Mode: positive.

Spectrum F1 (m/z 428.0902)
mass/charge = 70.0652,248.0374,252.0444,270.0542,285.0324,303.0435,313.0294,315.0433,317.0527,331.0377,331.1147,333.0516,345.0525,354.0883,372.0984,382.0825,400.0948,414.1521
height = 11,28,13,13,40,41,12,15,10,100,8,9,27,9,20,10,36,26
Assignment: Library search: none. No confident formula. Neutral losses: CO to 400.0948. Fragments with one fitting formula: 70.0652 C4H8N+. Elutes at 500 s. Energy setting: 32.

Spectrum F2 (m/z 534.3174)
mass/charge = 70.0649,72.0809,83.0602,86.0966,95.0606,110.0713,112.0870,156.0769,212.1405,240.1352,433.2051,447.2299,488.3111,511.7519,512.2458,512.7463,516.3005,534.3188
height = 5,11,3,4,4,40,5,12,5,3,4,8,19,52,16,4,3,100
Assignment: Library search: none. No confident formula. Neutral losses: CH2O2 to 488.3111. Fragments with one fitting formula: 156.0769 C6H10N3O2+, 112.0870 C5H10N3+, 110.0713 C5H8N3+, 95.0606 C5H7N2+, 86.0966 C5H12N+, 83.0602 C4H7N2+, 72.0809 C4H10N+, 70.0649 C4H8N+. Elutes at 500 s. Energy setting: 32.

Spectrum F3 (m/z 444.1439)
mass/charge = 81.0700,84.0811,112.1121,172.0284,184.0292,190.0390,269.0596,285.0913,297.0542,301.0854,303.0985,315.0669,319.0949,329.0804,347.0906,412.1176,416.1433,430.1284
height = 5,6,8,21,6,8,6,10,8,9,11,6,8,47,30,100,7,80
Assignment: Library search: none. No confident formula. Neutral losses: CH4O to 412.1176. Fragments with one fitting formula: 112.1121 C7H14N+, 84.0811 C5H10N+, 81.0700 C6H9+. Elutes at 502 s. Energy setting: 32.

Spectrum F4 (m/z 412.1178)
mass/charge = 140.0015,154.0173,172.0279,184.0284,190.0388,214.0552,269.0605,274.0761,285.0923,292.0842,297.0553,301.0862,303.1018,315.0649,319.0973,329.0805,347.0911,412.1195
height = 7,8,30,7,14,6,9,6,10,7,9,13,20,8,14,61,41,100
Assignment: Likely metal adduct ion. (p = 0.52). Elutes at 502 s. Energy setting: 32.

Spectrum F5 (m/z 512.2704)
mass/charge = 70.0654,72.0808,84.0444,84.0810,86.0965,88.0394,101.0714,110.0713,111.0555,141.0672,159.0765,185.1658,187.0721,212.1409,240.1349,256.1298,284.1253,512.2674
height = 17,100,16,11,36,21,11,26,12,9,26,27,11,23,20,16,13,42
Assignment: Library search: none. No confident formula. Fragments with one fitting formula: 159.0765 C6H11N2O3+, 111.0555 C5H7N2O+, 110.0713 C5H8N3+, 101.0714 C4H9N2O+, 88.0394 C3H6NO2+, 86.0965 C5H12N+, 84.0810 C5H10N+, 84.0444 C4H6NO+, 72.0808 C4H10N+, 70.0654 C4H8N+. Elutes at 502 s. Energy setting: 32.

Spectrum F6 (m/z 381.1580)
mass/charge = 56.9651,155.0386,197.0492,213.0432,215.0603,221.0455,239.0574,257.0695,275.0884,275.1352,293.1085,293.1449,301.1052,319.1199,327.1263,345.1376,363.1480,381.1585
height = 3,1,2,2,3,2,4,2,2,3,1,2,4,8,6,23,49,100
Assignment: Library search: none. No confident formula. Neutral losses: H2O to 363.1480, 2 H2O to 345.1376, 3 H2O to 327.1263. Elutes at 502 s. Energy setting: 32.

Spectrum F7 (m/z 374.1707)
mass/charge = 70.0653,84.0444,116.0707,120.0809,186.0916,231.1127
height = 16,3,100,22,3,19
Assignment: Tentatively O=C1CCC(C(=O)NC(Cc2ccccc2)C(=O)N2CCCC2C(=O)O)N1 or a related isomer (C19H23N3O5, [M+H]+). (p = 0.62). Elutes at 502 s. Energy setting: 32.
Structure candidates, most likely first: O=C1CCC(C(=O)NC(Cc2ccccc2)C(=O)N2CCCC2C(=O)O)N1 as [M+H]+, p=62%; Glu-Phe-Pro, NC(CCC(=O)O)C(=O)NC(Cc1ccccc1)C(=O)N1CCCC1C(=O)O as [M+H-H2O]+, p=8%; something else, p=30%
Peak assignments: m/z 70.0653 C4H8N+; m/z 116.0707 C5H10NO2+; m/z 120.0809 C8H10N+; m/z 231.1127 C13H15N2O2+

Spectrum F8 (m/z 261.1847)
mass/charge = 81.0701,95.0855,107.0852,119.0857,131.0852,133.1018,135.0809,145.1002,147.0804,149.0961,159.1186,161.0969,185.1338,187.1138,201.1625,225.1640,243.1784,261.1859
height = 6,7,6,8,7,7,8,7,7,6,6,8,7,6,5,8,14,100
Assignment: The ion is C17H25O2+. (p = 1.00). Elutes at 503 s. Energy setting: 32.
Peak assignments: m/z 81.0701 C6H9+; m/z 95.0855 C7H11+; m/z 107.0852 C8H11+; m/z 119.0857 C9H11+; m/z 131.0852 C10H11+; m/z 133.1018 C10H13+; m/z 135.0809 C9H11O+; m/z 147.0804 C10H11O+; m/z 149.0961 C10H13O+; m/z 161.0969 C11H13O+; m/z 225.1640 C17H21+ loss of 2 H2O; m/z 261.1859 precursor

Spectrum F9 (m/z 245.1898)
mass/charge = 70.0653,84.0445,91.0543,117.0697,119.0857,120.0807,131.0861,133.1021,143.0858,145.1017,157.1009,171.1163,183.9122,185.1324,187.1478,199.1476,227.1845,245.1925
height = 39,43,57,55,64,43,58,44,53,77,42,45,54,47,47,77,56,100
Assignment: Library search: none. No confident formula. Neutral losses: C2H6O to 199.1476. Fragments with one fitting formula: 171.1163 C13H15+, 157.1009 C12H13+, 145.1017 C11H13+, 143.0858 C11H11+, 131.0861 C10H11+, 119.0857 C9H11+, 117.0697 C9H9+, 91.0543 C7H7+. The spectrum may be mixed. Elutes at 504 s. Energy setting: 32.

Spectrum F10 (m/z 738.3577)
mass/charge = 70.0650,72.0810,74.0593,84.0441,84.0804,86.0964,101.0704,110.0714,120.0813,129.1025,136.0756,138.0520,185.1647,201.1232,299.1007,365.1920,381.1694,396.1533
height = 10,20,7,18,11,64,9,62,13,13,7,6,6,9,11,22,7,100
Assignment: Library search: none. No confident formula. Fragments with one fitting formula: 136.0756 C8H10NO+, 129.1025 C6H13N2O+, 120.0813 C8H10N+, 110.0714 C5H8N3+, 101.0704 C4H9N2O+, 86.0964 C5H12N+, 84.0804 C5H10N+, 84.0441 C4H6NO+, 72.0810 C4H10N+, 70.0650 C4H8N+. Elutes at 504 s. Energy setting: 32.

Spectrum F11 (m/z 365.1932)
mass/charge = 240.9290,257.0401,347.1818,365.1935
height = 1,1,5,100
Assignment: Ion C18H30NaO6+, likely [M+Na]+ of C18H30O6; structure open. A better scan would help confirm this. (p = 0.78). Elutes at 504 s. Energy setting: 32.
Structure candidates for C18H30O6 [M+Na]+, most likely first: 2,3-Dinor-6-keto-prostaglandin F1 a, CCCCCC(O)C=CC1C(O)CC(O)C1CC(=O)CCC(=O)O, p=25%; 2,3-Dinor-TXB2 (LMFA03030003), CCCCCC(O)C=CC1OC(O)CC(O)C1CC=CCC(=O)O, p=6%; something else, p=69%
Peak assignments: m/z 347.1818 C18H28NaO5+ loss of H2O; m/z 365.1935 precursor

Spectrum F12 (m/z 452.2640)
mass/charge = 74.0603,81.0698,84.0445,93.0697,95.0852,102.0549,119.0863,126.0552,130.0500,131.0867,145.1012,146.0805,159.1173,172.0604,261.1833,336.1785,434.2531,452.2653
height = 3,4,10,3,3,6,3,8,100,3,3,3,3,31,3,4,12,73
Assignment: Ion formula probably C24H38NO7+. (p = 0.51). Elutes at 504 s. Energy setting: 32.
Peak assignments: m/z 81.0698 C6H9+; m/z 84.0445 C4H6NO+; m/z 102.0549 C4H8NO2+; m/z 126.0552 C6H8NO2+; m/z 130.0500 C5H8NO3+; m/z 172.0604 C7H10NO4+; m/z 434.2531 C24H36NO6+ loss of H2O; m/z 452.2653 precursor

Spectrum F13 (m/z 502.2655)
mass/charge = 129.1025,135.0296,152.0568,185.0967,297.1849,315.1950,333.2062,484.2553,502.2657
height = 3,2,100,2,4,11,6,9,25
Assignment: Ion formula probably C25H36N5O6+. (p = 0.66). Elutes at 504 s. Energy setting: 32.
Structure candidates for C25H35N5O6 [M+H]+, most likely first: O=C(CCCC=CCC1C(=O)CC(O)C1C=CC(O)CCCCCO)Nc1nc2[nH]cnc2c(=O)[nH]1 (in silico), p=12%; something else, p=88%
Peak assignments: m/z 152.0568 C5H6N5O+; m/z 297.1849 C20H25O2+; m/z 315.1950 C20H27O3+; m/z 333.2062 C20H29O4+; m/z 484.2553 C25H34N5O5+ loss of H2O; m/z 502.2657 precursor

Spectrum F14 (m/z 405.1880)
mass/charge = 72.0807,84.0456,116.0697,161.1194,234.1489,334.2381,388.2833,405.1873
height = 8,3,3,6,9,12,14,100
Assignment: Ion formula probably C20H30NaO7+. A better scan would help confirm this. Elutes at 505 s. Energy setting: 32.

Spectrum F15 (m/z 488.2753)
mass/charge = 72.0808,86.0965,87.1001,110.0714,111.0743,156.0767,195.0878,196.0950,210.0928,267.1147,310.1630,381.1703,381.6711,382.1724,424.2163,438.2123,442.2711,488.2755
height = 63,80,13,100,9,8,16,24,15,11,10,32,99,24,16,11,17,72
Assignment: Ion formula probably C26H38N3O6+. This ion alone may not settle the call. (p = 0.65). Elutes at 506 s. Energy setting: 32.
Peak assignments: m/z 72.0808 C4H10N+; m/z 86.0965 C5H12N+; m/z 110.0714 C5H8N3+; m/z 156.0767 C6H10N3O2+; m/z 381.1703 C23H25O5+; m/z 442.2711 C25H36N3O4+ loss of CH2O2; m/z 488.2755 precursor

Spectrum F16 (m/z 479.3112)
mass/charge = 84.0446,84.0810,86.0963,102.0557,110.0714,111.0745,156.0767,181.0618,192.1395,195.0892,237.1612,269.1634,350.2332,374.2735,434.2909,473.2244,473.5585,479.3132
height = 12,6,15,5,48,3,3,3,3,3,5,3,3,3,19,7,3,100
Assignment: The ion is C26H43N2O6+. A better scan would help confirm this. Elutes at 506 s. Energy setting: 32.

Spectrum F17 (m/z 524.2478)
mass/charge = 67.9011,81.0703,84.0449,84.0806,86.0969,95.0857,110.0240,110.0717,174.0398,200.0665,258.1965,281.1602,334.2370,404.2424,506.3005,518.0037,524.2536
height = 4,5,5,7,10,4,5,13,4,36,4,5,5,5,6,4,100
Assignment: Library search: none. No confident formula. Fragments with one fitting formula: 174.0398 C6H8NO5+, 110.0717 C5H8N3+, 110.0240 C5H4NO2+, 95.0857 C7H11+, 86.0969 C5H12N+, 84.0806 C5H10N+, 84.0449 C4H6NO+, 81.0703 C6H9+. Elutes at 506 s. Energy setting: 32.

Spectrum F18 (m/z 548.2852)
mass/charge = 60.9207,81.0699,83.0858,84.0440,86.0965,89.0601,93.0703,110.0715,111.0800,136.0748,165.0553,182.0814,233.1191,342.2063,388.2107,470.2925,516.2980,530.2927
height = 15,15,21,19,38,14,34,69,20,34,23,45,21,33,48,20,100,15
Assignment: Ion formula probably C29H42NO9+. (p = 0.51). Elutes at 506 s. Energy setting: 32.
Peak assignments: m/z 81.0699 C6H9+; m/z 83.0858 C6H11+; m/z 84.0440 C4H6NO+; m/z 86.0965 C5H12N+; m/z 89.0601 C4H9O2+; m/z 93.0703 C7H9+; m/z 111.0800 C7H11O+; m/z 165.0553 C9H9O3+; m/z 182.0814 C9H12NO3+; m/z 233.1191 C17H15N+•; m/z 342.2063 C21H28NO3+; m/z 388.2107 C22H30NO5+

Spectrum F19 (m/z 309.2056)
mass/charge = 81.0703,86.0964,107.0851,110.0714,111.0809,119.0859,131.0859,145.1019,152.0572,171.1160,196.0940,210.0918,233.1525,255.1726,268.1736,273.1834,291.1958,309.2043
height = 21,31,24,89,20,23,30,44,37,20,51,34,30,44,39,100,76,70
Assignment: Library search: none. No confident formula. Neutral losses: H2O to 291.1958. Fragments with one fitting formula: 131.0859 C10H11+, 119.0859 C9H11+, 111.0809 C7H11O+, 110.0714 C5H8N3+, 107.0851 C8H11+, 86.0964 C5H12N+, 81.0703 C6H9+. Elutes at 507 s. Energy setting: 32.

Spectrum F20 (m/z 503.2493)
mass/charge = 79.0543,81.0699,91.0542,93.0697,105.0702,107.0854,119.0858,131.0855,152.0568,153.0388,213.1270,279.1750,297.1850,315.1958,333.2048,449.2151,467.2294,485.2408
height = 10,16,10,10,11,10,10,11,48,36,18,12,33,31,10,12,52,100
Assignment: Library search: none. No confident formula. Neutral losses: 2 H2O to 467.2294. Fragments with one fitting formula: 131.0855 C10H11+, 119.0858 C9H11+, 107.0854 C8H11+, 105.0702 C8H9+, 93.0697 C7H9+, 91.0542 C7H7+, 81.0699 C6H9+, 79.0543 C6H7+. Elutes at 507 s. Energy setting: 32.

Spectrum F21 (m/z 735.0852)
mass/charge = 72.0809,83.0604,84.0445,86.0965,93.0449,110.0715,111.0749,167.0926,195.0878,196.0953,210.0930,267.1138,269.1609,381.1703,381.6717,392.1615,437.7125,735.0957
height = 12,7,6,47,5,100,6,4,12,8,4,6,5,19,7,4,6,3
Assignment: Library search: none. No confident formula. Fragments with one fitting formula: 110.0715 C5H8N3+, 86.0965 C5H12N+, 84.0445 C4H6NO+, 83.0604 C4H7N2+, 72.0809 C4H10N+. The spectrum may be mixed. Elutes at 508 s. Energy setting: 32.

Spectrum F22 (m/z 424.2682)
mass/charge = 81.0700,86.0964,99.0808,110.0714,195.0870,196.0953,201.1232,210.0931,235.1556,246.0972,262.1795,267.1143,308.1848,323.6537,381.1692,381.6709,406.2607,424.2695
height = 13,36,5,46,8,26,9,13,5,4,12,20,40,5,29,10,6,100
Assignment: Ion formula probably C23H38NO6+. A better scan would help confirm this. Elutes at 508 s. Energy setting: 32.

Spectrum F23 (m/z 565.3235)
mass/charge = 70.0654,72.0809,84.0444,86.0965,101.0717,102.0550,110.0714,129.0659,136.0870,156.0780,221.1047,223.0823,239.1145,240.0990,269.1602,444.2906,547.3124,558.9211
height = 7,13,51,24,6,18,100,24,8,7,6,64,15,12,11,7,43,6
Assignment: Ion C28H45N4O8+, likely [M+H]+ of C28H44N4O8; structure open. (p = 0.77) The spectrum may be mixed. Elutes at 509 s. Energy setting: 32.
Peak assignments: m/z 70.0654 C4H8N+; m/z 72.0809 C4H10N+; m/z 84.0444 C4H6NO+; m/z 86.0965 C5H12N+; m/z 101.0717 C4H9N2O+; m/z 102.0550 C4H8NO2+; m/z 110.0714 C5H8N3+; m/z 129.0659 C5H9N2O2+; m/z 136.0870 C7H10N3+; m/z 239.1145 C10H15N4O3+; m/z 547.3124 C28H43N4O7+ loss of H2O

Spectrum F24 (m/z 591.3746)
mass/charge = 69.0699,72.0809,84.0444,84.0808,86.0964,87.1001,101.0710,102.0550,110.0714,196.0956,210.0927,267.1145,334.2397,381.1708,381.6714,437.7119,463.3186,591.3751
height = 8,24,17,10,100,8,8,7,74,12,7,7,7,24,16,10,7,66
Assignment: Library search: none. Ranked ion formulas (unconfirmed): C31H51N4O7+, score 0.31. Fragments with one fitting formula: 110.0714 C5H8N3+, 102.0550 C4H8NO2+, 101.0710 C4H9N2O+, 86.0964 C5H12N+, 84.0808 C5H10N+, 84.0444 C4H6NO+, 72.0809 C4H10N+, 69.0699 C5H9+. The spectrum may be mixed. Elutes at 509 s. Energy setting: 32.

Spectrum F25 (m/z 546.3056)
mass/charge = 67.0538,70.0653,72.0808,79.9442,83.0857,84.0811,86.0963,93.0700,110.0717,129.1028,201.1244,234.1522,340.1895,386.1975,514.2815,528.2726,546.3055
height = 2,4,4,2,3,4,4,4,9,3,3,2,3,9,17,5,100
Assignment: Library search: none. No confident formula. Fragments with one fitting formula: 129.1028 C6H13N2O+, 110.0717 C5H8N3+, 93.0700 C7H9+, 86.0963 C5H12N+, 84.0811 C5H10N+, 83.0857 C6H11+, 72.0808 C4H10N+, 70.0653 C4H8N+, 67.0538 C5H7+. Elutes at 509 s. Energy setting: 32.

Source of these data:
Species: Homo sapiens
Mass spectrometer: Thermo Q Exactive HF-X Orbitrap
Study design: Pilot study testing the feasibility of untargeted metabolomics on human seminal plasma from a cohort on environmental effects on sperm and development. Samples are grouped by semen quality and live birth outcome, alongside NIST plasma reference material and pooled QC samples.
Sample metadata: birth outcome: Live birth; clinical group: normal semen quality; material: seminal plasma; chromatography: Reversed phase; Acquity UPLC HSS T3 C18 (100 x 2.1mm, 1.8um)
Dataset: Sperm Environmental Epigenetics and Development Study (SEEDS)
